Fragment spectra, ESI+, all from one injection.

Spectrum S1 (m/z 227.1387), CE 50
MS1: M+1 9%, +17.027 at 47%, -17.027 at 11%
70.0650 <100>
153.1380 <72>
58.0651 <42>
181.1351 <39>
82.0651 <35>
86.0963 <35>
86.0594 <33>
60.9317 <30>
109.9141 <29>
C11H19N2O3+; most likely C11H18N2O3 as [M+H]+. No structure assigned. Likely class: Carboxylic acids and derivatives. Eluted at 15.9 min.
Annotated peaks: 153.1380 C9H17N2+ (C2H2O3 lost) | 86.0963 C5H12N+ | 86.0594 C4H8NO+ | 82.0651 C5H8N+ | 70.0650 C4H8N+ | 58.0651 C3H8N+

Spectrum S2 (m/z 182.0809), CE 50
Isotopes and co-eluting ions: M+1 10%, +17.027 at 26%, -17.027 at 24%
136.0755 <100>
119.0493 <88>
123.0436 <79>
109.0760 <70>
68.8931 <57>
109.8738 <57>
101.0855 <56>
Tentatively o-Tyrosine, NC(Cc1ccccc1O)C(=O)O (C9H11NO3, [M+H]+). Eluted at 15.9 min.
Annotated peaks: 136.0755 C8H10NO+ (CH2O2 lost) | 123.0436 C7H7O2+ (C2H5NO lost) | 119.0493 C8H7O+ (CH5NO2 lost)
Structure candidates for C9H11NO3 [M+H]+, most likely first: o-Tyrosine, NC(Cc1ccccc1O)C(=O)O: 0.52 | Tyrosine, NC(Cc1ccc(O)cc1)C(=O)O: 0.10 | 3-Hydroxyphenylalanine, NC(Cc1cccc(O)c1)C(=O)O: 0.03 | none of these: 0.35

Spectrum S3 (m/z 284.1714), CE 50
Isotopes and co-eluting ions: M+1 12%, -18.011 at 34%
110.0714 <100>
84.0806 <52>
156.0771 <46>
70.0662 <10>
Likely lysylhistidine, NCCCCC(N)C(=O)NC(Cc1cnc[nH]1)C(=O)O or a close isomer (C12H21N5O3, [M+H]+). Likely class: Carboxylic acids and derivatives. Eluted at 15.9 min.
Annotated peaks: 156.0771 C6H10N3O2+ | 110.0714 C5H8N3+ | 84.0806 C5H10N+
Structure candidates for C12H21N5O3 [M+H]+, most likely first: lysylhistidine, NCCCCC(N)C(=O)NC(Cc1cnc[nH]1)C(=O)O: 0.71 | none of these: 0.29

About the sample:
Organism: Escherichia coli
Acquired on: Thermo Orbitrap Exploris 240
Strain: clinical isolate
Dose: 4x MIC
Time: 0 h
Material: culture supernatant
Study: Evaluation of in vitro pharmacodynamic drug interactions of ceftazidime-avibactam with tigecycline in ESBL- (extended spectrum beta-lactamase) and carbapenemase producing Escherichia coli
